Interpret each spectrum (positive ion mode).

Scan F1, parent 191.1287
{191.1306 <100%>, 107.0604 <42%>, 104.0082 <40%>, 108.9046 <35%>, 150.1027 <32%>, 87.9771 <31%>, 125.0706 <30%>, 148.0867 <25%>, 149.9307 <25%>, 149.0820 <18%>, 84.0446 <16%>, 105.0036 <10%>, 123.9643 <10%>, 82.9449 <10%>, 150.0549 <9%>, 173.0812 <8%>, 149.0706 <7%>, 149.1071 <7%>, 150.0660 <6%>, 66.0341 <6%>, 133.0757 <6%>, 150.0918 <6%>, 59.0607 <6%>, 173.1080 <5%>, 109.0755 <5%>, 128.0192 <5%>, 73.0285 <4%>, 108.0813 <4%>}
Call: Composition C10H15N4+; not identified further. This ion alone may not settle the call. RT = 8.0 min

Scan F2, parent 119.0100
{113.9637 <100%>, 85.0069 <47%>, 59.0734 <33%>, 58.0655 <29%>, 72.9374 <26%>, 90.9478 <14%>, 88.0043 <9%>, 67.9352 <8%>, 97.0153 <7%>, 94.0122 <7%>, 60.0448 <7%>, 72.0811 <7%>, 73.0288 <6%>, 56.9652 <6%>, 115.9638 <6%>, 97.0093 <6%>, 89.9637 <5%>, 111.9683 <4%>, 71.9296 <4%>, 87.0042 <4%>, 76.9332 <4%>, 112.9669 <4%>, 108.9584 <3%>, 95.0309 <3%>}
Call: No annotation. RT = 8.3 min

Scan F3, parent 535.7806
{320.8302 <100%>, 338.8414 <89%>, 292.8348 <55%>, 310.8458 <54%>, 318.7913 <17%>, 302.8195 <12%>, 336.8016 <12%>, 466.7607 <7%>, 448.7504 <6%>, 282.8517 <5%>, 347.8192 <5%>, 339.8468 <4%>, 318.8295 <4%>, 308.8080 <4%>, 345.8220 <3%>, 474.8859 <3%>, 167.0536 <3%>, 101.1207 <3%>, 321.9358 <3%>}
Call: Reads as inorganic or metal-containing ion. Confidence 0.80. RT = 8.4 min

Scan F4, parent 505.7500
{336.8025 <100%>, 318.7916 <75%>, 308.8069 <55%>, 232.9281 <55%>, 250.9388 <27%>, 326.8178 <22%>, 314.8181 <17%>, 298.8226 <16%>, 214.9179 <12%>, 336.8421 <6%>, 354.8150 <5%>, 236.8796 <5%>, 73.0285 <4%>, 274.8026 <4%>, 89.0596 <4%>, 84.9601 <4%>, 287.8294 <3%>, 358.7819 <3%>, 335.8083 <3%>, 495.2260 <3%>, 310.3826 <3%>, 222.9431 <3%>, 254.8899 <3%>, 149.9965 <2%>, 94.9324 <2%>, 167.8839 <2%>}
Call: Reads as inorganic or metal-containing ion. Confidence 0.80. RT = 8.4 min

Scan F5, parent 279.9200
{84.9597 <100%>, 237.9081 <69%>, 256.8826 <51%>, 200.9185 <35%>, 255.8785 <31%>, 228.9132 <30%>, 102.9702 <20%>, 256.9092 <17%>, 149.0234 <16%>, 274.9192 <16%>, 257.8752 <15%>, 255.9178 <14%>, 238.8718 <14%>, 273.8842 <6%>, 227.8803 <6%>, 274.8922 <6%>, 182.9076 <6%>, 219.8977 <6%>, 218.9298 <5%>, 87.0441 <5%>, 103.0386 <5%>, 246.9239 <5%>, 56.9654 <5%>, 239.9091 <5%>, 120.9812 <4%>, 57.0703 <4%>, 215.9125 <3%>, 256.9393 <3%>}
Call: Reads as inorganic or metal-containing ion. Confidence 0.65. RT = 8.5 min

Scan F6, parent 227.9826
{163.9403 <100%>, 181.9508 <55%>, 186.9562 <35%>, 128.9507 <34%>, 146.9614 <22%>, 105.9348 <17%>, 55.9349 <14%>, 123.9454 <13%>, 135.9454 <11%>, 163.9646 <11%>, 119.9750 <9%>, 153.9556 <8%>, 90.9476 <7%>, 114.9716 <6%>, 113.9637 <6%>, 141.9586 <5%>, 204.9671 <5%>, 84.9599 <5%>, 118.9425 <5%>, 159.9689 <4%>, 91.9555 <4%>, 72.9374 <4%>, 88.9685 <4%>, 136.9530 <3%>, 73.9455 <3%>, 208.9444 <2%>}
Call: Reads as inorganic or metal-containing ion. Confidence 0.80. RT = 8.5 min

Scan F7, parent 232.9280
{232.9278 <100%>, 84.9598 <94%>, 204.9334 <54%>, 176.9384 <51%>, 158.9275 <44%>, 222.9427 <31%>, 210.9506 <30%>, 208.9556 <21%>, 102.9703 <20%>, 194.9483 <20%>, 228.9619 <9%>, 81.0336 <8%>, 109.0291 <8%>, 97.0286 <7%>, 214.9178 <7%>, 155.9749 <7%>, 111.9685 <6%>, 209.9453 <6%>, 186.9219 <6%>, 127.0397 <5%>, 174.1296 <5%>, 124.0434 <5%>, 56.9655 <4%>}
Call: Reads as inorganic or metal-containing ion. Confidence 0.80. RT = 8.7 min

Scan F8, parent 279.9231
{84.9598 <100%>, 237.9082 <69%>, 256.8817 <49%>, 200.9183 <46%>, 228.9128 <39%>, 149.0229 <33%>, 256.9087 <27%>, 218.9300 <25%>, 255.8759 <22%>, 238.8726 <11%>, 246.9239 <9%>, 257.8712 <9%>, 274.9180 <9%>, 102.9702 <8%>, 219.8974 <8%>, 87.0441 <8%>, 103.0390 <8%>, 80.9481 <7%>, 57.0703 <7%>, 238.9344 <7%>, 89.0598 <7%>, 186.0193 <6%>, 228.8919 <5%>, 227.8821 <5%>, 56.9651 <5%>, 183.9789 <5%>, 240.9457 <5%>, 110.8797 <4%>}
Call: Reads as inorganic or metal-containing ion. Confidence 0.80. RT = 8.8 min

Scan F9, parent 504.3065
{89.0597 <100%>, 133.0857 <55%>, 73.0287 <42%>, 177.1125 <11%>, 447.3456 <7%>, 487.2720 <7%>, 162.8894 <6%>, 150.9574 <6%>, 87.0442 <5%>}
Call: Low-mass fragments fit 89.0597 C4H9O2+, 87.0442 C4H7O2+, 73.0287 C3H5O2+. Possible markers: 89.0597 (polyethylene glycol unit). Formula candidates: C23H48NNaO7P+ (score 0.41, explains 81%); C27H42N3O6+ (score 0.13, explains 75%); C25H47NO7P+ (score 0.09, explains 81%). RT = 8.8 min

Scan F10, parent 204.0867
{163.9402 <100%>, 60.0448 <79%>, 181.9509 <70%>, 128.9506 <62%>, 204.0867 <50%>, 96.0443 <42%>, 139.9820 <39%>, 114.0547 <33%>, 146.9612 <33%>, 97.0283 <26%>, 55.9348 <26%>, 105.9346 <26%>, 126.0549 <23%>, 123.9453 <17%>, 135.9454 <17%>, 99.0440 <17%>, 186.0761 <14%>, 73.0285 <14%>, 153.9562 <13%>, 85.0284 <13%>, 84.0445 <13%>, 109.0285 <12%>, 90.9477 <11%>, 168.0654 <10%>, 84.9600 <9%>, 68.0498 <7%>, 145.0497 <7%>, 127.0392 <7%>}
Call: Composition C8H14NO5+; not identified further. A better scan would help confirm this. Some main peaks are unassigned, so the spectrum may be mixed. RT = 9.1 min

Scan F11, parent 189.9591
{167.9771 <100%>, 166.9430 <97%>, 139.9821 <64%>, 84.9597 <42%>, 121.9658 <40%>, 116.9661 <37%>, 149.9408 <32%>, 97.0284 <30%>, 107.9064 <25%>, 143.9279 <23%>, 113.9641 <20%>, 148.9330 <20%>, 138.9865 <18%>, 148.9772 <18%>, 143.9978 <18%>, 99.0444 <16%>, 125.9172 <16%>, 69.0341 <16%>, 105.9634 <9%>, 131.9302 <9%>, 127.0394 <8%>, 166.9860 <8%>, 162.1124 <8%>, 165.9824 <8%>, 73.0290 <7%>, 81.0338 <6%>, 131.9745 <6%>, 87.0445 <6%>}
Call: Reads as inorganic or metal-containing ion. Confidence 0.80. RT = 9.1 min

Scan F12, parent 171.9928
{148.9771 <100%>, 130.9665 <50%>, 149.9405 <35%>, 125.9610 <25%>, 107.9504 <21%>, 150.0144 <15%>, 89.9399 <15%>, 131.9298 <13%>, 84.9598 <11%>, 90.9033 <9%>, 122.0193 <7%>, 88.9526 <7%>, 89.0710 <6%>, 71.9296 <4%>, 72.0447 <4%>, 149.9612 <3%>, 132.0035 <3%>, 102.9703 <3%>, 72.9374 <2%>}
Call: Reads as inorganic or metal-containing ion. Confidence 0.80. RT = 9.3 min

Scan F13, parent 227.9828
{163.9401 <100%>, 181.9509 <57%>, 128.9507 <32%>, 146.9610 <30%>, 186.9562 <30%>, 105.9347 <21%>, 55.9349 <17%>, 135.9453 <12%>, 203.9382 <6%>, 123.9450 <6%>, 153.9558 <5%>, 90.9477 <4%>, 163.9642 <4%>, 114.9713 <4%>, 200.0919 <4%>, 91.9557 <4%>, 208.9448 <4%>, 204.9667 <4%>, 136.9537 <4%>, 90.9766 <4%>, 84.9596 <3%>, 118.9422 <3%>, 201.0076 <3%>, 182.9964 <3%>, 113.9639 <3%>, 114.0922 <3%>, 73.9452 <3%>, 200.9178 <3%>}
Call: Reads as inorganic or metal-containing ion. Confidence 0.80. RT = 9.5 min

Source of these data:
Source given for the study: environmental samples
Instrument: Q Exactive
Preparation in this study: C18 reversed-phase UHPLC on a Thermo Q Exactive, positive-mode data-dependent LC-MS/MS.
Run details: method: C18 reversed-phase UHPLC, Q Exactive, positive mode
Data set: EMP 500 Metabolomics
